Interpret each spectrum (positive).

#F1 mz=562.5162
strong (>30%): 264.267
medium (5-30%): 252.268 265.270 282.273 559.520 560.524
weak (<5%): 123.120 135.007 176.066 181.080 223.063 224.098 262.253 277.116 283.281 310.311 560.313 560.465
Ion formula C36H68NO3+; adduct and structure open. This scan alone may not settle the call. tR 11.1 min.

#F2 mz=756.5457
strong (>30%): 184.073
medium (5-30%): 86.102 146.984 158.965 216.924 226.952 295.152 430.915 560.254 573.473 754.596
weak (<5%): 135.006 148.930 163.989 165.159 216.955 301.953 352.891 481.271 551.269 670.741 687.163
Probably PC 34:3, C42H78NO8P, as [M+H]+. tR 13.2 min.
Fragment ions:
184.073: C5H15NO4P+
146.984: C4H4O4P+

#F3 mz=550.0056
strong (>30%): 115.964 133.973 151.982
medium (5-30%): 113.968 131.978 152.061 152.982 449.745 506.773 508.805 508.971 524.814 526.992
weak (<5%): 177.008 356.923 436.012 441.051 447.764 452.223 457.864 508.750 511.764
Likely inorganic or metal-containing ion. tR 13.9 min.

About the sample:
Species: Mus musculus
Instrument: maXis 4G
Sample metadata: extract: methanol-water (7:3); treatment: PLT bile acid gavage; material: jejunum
Dataset: Bile acids gavage experiment
Keywords: bile acids, mice
